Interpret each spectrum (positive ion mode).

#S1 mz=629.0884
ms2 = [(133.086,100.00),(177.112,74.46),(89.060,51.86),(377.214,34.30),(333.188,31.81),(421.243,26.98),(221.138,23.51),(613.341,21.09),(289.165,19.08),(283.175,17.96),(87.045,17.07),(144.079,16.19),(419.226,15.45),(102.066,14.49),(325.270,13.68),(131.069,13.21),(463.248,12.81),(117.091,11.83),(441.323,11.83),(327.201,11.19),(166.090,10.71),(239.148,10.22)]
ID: By mass alone: 102.066 C3H8N3O+, 89.060 C4H9O2+, 87.045 C4H7O2+. Possible markers: 89.060 (polyethylene glycol unit). It comes off at 439 s.

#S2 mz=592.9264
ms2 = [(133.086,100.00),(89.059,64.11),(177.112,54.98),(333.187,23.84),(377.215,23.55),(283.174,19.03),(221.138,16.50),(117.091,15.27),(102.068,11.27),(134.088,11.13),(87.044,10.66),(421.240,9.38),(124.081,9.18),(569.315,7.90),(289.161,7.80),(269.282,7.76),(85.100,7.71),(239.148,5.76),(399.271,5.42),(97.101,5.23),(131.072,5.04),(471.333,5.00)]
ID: By mass alone: 97.101 C7H13+, 89.059 C4H9O2+, 87.044 C4H7O2+, 85.100 C6H13+. Possible markers: 89.059 (polyethylene glycol unit). It comes off at 454 s.

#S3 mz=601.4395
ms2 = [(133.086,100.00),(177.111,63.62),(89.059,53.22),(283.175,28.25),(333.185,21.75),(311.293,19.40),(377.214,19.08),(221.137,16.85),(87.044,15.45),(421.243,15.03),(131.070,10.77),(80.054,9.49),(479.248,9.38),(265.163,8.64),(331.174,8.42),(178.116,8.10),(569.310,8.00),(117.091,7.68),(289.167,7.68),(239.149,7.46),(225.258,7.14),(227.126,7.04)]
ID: By mass alone: 89.059 C4H9O2+, 87.044 C4H7O2+. Possible markers: 89.059 (polyethylene glycol unit). It comes off at 455 s.

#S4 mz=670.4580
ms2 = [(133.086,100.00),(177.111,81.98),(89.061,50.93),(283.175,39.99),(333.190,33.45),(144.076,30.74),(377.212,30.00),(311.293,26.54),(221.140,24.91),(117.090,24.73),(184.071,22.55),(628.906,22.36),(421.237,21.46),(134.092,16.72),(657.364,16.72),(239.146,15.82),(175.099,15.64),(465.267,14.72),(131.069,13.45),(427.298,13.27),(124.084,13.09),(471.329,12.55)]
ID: By mass alone: 144.076 C5H10N3O2+, 133.086 C6H13O3+, 89.061 C4H9O2+. Possible markers: 133.086 (polyethylene glycol unit), 89.061 (polyethylene glycol unit). It comes off at 452 s.

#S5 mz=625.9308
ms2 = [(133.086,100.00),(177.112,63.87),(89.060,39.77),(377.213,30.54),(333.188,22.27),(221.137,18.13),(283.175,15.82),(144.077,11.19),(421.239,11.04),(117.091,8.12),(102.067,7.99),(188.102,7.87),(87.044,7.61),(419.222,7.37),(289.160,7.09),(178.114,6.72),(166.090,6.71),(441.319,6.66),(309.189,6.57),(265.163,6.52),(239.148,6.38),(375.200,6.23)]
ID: By mass alone: 89.060 C4H9O2+, 87.044 C4H7O2+. Possible markers: 89.060 (polyethylene glycol unit). It comes off at 453 s.

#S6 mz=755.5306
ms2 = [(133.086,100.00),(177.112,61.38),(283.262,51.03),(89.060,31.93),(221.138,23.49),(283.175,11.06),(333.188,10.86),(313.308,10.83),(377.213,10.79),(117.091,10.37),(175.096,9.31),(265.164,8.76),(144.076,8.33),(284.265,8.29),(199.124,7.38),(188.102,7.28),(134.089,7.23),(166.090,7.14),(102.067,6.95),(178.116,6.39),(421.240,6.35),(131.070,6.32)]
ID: By mass alone: 144.076 C5H10N3O2+, 89.060 C4H9O2+. Possible markers: 89.060 (polyethylene glycol unit). It comes off at 446 s.

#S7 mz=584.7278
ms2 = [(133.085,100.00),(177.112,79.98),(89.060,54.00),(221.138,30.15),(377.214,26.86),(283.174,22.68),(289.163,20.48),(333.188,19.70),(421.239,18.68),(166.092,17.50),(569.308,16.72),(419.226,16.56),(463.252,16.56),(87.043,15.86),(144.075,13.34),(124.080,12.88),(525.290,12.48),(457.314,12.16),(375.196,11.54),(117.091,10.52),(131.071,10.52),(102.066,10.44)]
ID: By mass alone: 131.071 C6H11O3+, 89.060 C4H9O2+. Possible markers: 89.060 (polyethylene glycol unit). It comes off at 443 s.

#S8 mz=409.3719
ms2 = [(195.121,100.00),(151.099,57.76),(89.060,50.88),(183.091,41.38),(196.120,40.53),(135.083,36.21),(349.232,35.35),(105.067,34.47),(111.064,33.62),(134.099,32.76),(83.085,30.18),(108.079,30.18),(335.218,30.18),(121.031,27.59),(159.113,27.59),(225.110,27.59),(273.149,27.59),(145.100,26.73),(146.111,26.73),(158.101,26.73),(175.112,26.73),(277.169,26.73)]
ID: By mass alone: 89.060 C4H9O2+, 83.085 C6H11+. Possible markers: 89.060 (polyethylene glycol unit). It comes off at 437 s.

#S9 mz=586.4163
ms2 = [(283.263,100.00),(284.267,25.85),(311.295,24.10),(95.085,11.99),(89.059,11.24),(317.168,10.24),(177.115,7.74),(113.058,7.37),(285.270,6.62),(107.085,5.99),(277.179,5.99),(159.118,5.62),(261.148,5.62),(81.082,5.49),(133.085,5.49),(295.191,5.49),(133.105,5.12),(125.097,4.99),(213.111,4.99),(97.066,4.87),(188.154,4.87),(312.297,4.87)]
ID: Tentative composition C28H60NO11+. This spectrum alone may not be enough to confirm it. It comes off at 436 s.
Peak assignments: 95.085 C7H11+ | 107.085 C8H11+ | 125.097 C8H13O+ | 159.118 C12H15+ | 213.111 C11H17O4+ | 261.148 C16H21O3+ | 277.179 C17H25O3+ | 283.263 C18H35O2+ | 295.191 C17H27O4+ | 311.295 C20H39O2+
Ranked candidates for C28H56O11 [M+NH4]+: 0.39 CCCCCCCCCC(=O)OCCOCCOCCOCCOCCOCCOCCOCCOCCO | 0.61 other

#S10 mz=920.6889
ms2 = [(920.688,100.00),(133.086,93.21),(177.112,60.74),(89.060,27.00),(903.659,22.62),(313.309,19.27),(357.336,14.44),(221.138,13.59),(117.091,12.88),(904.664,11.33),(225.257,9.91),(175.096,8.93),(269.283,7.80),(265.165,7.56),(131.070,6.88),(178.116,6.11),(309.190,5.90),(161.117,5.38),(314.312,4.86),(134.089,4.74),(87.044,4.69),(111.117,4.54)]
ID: Likely formula C46H94O16 ([M+NH4]+, ion C46H98NO16+). It comes off at 461 s.
Peak assignments: 87.044 C4H7O2+ | 89.060 C4H9O2+ | 111.117 C8H15+ | 117.091 C6H13O2+ | 131.070 C6H11O3+ | 133.086 C6H13O3+ | 161.117 C8H17O3+ | 175.096 C8H15O4+ | 177.112 C8H17O4+ | 221.138 C10H21O5+ | 225.257 C16H33+ | 265.165 C12H25O6+ | 269.283 C18H37O+ | 309.190 C14H29O7+ | 313.309 C20H41O2+ | 357.336 C22H45O3+ | 903.659 C46H95O16+ (NH3 lost) | 920.688 C46H98NO16+ (precursor)
Ranked candidates for C46H94O16 [M+NH4]+: 0.22 CCCCCCCCCCCCCCCCOCCOCCOCCOCCOCCOCCOCCOCCOCCOCCOCCOCCOCCOCCOCCO | 0.78 other

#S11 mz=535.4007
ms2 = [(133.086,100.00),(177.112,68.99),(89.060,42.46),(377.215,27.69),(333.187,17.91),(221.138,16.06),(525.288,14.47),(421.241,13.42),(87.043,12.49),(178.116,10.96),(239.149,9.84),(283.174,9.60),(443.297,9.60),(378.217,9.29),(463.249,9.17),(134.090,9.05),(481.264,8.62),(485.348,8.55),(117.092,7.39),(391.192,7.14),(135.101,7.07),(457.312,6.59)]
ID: Tentative composition C32H55O6+. A better scan would help confirm this. It comes off at 458 s.
Peak assignments: 117.092 C6H13O2+ | 135.101 C6H15O3+ | 239.149 C10H23O6+

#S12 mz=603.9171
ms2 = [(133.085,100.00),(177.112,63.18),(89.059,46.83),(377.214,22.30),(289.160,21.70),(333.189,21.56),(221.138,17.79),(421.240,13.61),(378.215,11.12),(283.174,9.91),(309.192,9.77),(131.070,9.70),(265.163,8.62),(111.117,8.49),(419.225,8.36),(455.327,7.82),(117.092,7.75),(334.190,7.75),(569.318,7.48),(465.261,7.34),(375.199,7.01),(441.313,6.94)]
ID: By mass alone: 117.092 C6H13O2+, 111.117 C8H15+, 89.059 C4H9O2+. Possible markers: 89.059 (polyethylene glycol unit). It comes off at 455 s.

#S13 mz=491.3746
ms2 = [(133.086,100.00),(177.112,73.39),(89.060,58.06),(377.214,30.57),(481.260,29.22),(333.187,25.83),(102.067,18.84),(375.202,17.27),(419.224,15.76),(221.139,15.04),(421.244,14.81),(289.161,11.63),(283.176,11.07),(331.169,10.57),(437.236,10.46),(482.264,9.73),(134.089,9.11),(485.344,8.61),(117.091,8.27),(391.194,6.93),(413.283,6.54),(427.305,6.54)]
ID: Tentative composition C30H51O5+. A better scan would help confirm this. It comes off at 460 s.
Peak assignments: 117.091 C6H13O2+

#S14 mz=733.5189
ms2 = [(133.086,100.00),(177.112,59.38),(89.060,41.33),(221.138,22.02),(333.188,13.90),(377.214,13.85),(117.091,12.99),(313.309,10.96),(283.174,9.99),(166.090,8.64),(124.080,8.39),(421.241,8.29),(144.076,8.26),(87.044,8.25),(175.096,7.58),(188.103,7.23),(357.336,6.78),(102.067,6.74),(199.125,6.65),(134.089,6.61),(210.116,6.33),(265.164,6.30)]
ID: By mass alone: 144.076 C5H10N3O2+, 89.060 C4H9O2+, 87.044 C4H7O2+. Possible markers: 89.060 (polyethylene glycol unit). It comes off at 447 s.

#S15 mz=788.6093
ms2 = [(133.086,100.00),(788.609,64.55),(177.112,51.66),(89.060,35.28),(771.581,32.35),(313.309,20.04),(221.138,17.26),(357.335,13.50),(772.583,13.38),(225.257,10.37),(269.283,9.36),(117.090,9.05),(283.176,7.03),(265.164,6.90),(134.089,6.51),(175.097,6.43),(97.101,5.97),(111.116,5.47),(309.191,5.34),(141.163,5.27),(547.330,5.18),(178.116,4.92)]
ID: [M+NH4]+ of C40H82O13; a weak lead is CCCCCCCCCCCCCCCCOCCOCCOCCOCCOCCOCCOCCOCCOCCOCCOCCOCCO or something close to it. Likely class: Organooxygen compounds. It comes off at 464 s.
Peak assignments: 89.060 C4H9O2+ | 97.101 C7H13+ | 111.116 C8H15+ | 117.090 C6H13O2+ | 133.086 C6H13O3+ | 141.163 C10H21+ | 175.097 C8H15O4+ | 177.112 C8H17O4+ | 221.138 C10H21O5+ | 225.257 C16H33+ | 265.164 C12H25O6+ | 269.283 C18H37O+ | 283.176 C12H27O7+ | 309.191 C14H29O7+ | 313.309 C20H41O2+ | 357.335 C22H45O3+ | 547.330 C24H51O13+ | 771.581 C40H83O13+ (NH3 lost) | 788.609 C40H86NO13+ (precursor)
Ranked candidates for C40H82O13 [M+NH4]+: 0.38 CCCCCCCCCCCCCCCCOCCOCCOCCOCCOCCOCCOCCOCCOCCOCCOCCOCCO | 0.05 CCCCCCCCC(CCCCCC)COCCOCCOCCOCCOCCOCCOCCOCCOCCOCCOCCOCCO | 0.04 CCCCCCCCCCCCC(CC)COCCOCCOCCOCCOCCOCCOCCOCCOCCOCCOCCOCCO | 0.53 other

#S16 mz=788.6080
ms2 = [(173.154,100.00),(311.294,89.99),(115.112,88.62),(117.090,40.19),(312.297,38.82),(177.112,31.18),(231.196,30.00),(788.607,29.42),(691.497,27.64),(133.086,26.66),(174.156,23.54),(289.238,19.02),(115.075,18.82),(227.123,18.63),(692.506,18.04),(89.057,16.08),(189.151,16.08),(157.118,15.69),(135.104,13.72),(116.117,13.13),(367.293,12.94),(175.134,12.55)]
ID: Tentative composition C40H86NO13+. It comes off at 433 s.
Peak assignments: 115.075 C6H11O2+ | 115.112 C7H15O+ | 117.090 C6H13O2+ | 133.086 C6H13O3+ | 173.154 C10H21O2+ | 177.112 C8H17O4+ | 189.151 C13H19N+• | 231.196 C13H27O3+ | 289.238 C16H33O4+ | 311.294 C20H39O2+ | 788.607 C40H86NO13+ (precursor)
Ranked candidates for C40H82O13 [M+NH4]+: 0.15 CCCCCCCCCCCCCCCCOCCOCCOCCOCCOCCOCCOCCOCCOCCOCCOCCOCCO | 0.08 CCCCOCC(C)OCC(C)OCC(C)OCC(C)OCC(C)OCC(C)OCC(C)OCC(C)OCC(C)OCC(C)OCC(C)OCC(C)O | 0.06 CCCCOCCCOCCCOCCCOCCCOCCCOCCCOCCCOCCCOCCCOCCCOCCCOCCCO | 0.71 other

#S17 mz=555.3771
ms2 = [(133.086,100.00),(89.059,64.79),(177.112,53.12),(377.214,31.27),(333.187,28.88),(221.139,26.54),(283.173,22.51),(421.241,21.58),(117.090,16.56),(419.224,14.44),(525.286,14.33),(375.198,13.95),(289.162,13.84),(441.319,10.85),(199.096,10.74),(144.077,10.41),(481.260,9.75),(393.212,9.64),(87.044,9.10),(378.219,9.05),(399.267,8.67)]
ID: By mass alone: 89.059 C4H9O2+, 87.044 C4H7O2+. Possible markers: 89.059 (polyethylene glycol unit). It comes off at 444 s.

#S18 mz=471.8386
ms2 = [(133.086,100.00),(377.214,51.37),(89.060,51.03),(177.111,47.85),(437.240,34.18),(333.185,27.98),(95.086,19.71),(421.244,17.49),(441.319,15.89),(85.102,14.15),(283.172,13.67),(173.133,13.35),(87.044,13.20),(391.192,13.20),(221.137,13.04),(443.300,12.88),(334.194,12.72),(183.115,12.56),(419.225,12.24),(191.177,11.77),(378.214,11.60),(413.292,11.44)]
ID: By mass alone: 173.133 C13H17+, 133.086 C6H13O3+, 95.086 C7H11+, 89.060 C4H9O2+, 87.044 C4H7O2+. Possible markers: 133.086 (polyethylene glycol unit), 89.060 (polyethylene glycol unit). It comes off at 461 s.

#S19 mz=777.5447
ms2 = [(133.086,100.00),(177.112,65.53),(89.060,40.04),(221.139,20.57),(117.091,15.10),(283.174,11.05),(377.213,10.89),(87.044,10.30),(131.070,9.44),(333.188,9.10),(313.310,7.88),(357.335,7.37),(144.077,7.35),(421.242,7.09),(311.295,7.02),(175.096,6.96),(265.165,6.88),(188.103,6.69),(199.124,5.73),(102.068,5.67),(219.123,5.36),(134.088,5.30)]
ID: By mass alone: 89.060 C4H9O2+, 87.044 C4H7O2+. Possible markers: 89.060 (polyethylene glycol unit). It comes off at 445 s.

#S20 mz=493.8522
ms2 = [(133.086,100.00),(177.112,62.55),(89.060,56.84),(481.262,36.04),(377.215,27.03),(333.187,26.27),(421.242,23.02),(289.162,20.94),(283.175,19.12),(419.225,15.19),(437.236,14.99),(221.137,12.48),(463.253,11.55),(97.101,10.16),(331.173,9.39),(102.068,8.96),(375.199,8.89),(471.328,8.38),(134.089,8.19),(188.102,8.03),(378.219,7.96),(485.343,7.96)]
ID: By mass alone: 97.101 C7H13+, 89.060 C4H9O2+. Possible markers: 89.060 (polyethylene glycol unit). It comes off at 459 s.

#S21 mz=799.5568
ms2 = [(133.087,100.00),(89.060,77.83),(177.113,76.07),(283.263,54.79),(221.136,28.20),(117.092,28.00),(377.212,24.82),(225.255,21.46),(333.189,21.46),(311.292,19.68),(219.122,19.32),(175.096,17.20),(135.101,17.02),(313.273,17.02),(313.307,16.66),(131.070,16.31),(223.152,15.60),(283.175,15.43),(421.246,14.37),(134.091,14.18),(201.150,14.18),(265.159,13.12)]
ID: By mass alone: 135.101 C6H15O3+, 133.087 C6H13O3+, 89.060 C4H9O2+. Possible markers: 133.087 (polyethylene glycol unit), 89.060 (polyethylene glycol unit). It comes off at 446 s.

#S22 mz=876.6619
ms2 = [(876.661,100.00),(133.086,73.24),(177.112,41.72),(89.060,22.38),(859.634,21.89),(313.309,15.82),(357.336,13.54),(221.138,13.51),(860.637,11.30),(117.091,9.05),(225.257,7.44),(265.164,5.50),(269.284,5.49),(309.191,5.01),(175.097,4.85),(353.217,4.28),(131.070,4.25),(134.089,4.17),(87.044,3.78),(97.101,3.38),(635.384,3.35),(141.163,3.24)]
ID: [M+NH4]+ of C44H90O15; a weak lead is CCCCCCCCCCCCCCCCOCCOCCOCCOCCOCCOCCOCCOCCOCCOCCOCCOCCOCCOCCO or something close to it. It comes off at 461 s.
Peak assignments: 87.044 C4H7O2+ | 89.060 C4H9O2+ | 97.101 C7H13+ | 117.091 C6H13O2+ | 131.070 C6H11O3+ | 133.086 C6H13O3+ | 141.163 C10H21+ | 175.097 C8H15O4+ | 177.112 C8H17O4+ | 221.138 C10H21O5+ | 225.257 C16H33+ | 265.164 C12H25O6+ | 269.284 C18H37O+ | 309.191 C14H29O7+ | 313.309 C20H41O2+ | 353.217 C16H33O8+ | 357.336 C22H45O3+ | 635.384 C28H59O15+ | 859.634 C44H91O15+ (NH3 lost) | 876.661 C44H94NO15+ (precursor)
Ranked candidates for C44H90O15 [M+NH4]+: 0.33 CCCCCCCCCCCCCCCCOCCOCCOCCOCCOCCOCCOCCOCCOCCOCCOCCOCCOCCOCCO | 0.67 other

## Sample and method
Sample origin: Homo sapiens
MS platform: maXis
This injection: extract: methanol 100%; material: hand skin swab; time: lab visit; side: Right; clinical group: transplant recipients, chronic illness; treatment: immunosuppressant therapy after organ transplant; method: reverse phase C18, ESI positive, maXis Impact HD
Project: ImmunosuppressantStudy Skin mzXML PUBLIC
